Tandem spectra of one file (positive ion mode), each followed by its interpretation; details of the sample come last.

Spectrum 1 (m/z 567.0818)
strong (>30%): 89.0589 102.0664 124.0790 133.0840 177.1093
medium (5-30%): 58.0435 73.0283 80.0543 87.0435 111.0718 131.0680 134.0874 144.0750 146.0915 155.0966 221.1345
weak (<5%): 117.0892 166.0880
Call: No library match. No confident formula. By mass alone: 102.0664 C3H8N3O+, 73.0283 C3H5O2+. Observed at 309 s.

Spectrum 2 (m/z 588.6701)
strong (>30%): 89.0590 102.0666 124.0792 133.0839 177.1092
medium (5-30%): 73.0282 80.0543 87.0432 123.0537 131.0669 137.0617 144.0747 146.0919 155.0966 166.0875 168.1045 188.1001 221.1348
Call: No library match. No confident formula. By mass alone: 168.1045 C9H14NO2+, 137.0617 C8H9O2+, 102.0666 C3H8N3O+. Observed at 309 s.

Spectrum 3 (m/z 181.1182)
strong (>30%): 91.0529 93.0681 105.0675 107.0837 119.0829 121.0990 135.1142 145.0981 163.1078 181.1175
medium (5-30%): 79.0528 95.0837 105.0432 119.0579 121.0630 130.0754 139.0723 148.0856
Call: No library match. No confident formula. Losses from the precursor: H2O to 163.1078, 2 H2O to 145.0981, C3H6 to 139.0723. By mass alone: 135.1142 C5H15N2O2+. Observed at 310 s.

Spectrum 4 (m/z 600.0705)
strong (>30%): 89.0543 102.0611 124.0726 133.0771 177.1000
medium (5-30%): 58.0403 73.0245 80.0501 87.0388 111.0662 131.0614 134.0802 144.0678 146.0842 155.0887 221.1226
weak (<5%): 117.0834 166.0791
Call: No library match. No confident formula. By mass alone: 133.0771 C8H9N2+, 131.0614 C8H7N2+, 80.0501 C5H6N+. Observed at 311 s.

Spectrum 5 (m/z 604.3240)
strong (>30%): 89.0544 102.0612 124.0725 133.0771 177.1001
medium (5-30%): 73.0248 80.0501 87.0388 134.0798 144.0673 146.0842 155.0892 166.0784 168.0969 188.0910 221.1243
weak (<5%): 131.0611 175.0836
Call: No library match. No confident formula. By mass alone: 144.0673 C6H10NO3+, 133.0771 C8H9N2+, 80.0501 C5H6N+. Observed at 312 s.

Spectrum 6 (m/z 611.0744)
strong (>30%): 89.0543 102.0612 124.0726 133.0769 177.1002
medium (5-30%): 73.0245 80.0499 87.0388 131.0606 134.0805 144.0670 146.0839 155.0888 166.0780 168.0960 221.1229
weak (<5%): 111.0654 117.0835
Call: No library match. No confident formula. By mass alone: 144.0670 C6H10NO3+, 133.0769 C8H9N2+, 80.0499 C5H6N+. Observed at 312 s.

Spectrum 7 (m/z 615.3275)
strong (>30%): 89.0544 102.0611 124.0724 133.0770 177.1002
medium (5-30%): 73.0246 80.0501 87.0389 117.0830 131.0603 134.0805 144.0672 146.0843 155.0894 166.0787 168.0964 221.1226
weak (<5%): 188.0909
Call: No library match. No confident formula. By mass alone: 144.0672 C6H10NO3+, 133.0770 C8H9N2+, 80.0501 C5H6N+. Observed at 312 s.

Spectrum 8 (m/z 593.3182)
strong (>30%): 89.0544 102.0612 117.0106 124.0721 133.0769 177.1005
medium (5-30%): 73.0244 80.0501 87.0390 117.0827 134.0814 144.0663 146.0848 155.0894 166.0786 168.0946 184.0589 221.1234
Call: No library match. No confident formula. By mass alone: 144.0663 C6H10NO3+, 133.0769 C8H9N2+, 80.0501 C5H6N+. Observed at 313 s.

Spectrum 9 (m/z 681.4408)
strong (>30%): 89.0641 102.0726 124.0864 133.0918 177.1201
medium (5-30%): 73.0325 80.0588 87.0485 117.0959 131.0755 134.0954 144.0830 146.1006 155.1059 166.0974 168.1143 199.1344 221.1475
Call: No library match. No confident formula. By mass alone: 168.1143 C8H14N3O+, 144.0830 C10H10N+. Observed at 317 s.

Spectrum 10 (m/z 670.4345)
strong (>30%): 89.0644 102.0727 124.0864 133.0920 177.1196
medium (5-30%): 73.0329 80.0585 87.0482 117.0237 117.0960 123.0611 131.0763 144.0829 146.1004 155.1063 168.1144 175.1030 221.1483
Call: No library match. No confident formula. By mass alone: 168.1144 C8H14N3O+, 144.0829 C10H10N+. Observed at 317 s.

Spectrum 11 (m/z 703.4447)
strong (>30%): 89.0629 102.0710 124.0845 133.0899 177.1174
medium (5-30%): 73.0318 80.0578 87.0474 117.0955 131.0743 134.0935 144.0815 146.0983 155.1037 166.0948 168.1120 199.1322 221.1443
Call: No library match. No confident formula. By mass alone: 146.0983 C10H12N+, 144.0815 C10H10N+. Observed at 318 s.

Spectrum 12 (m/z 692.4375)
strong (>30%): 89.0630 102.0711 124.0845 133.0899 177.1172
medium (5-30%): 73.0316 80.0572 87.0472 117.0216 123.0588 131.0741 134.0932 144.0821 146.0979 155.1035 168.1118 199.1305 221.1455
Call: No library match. No confident formula. By mass alone: 146.0979 C10H12N+, 144.0821 C10H10N+. Observed at 319 s.

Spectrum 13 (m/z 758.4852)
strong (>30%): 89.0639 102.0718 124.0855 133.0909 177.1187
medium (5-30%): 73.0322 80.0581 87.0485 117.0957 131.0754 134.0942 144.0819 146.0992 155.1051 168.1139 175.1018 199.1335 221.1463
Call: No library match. No confident formula. By mass alone: 168.1139 C8H14N3O+, 144.0819 C10H10N+. Observed at 322 s.

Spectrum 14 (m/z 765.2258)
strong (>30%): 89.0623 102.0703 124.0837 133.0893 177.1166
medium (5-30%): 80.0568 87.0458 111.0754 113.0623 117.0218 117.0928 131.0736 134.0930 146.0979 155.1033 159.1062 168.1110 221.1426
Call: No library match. No confident formula. By mass alone: 146.0979 C10H12N+, 117.0928 C6H13O2+. Observed at 324 s.

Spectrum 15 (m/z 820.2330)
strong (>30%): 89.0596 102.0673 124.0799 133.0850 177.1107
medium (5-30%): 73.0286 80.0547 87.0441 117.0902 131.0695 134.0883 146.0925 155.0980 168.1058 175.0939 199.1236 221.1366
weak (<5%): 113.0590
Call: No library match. No confident formula. By mass alone: 89.0596 C4H9O2+, 87.0441 C4H7O2+, 73.0286 C3H5O2+. Possible markers: 89.0596 (polyethylene glycol unit). Observed at 324 s.

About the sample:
Source given for the study: food metagenome
Acquired on: maXis
Preparation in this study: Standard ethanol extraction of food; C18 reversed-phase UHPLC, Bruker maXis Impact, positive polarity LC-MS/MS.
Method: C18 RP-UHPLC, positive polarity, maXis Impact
Material: food
Extract: ethanol
Dataset: GFOP - Food - Plate9 complex
Accession: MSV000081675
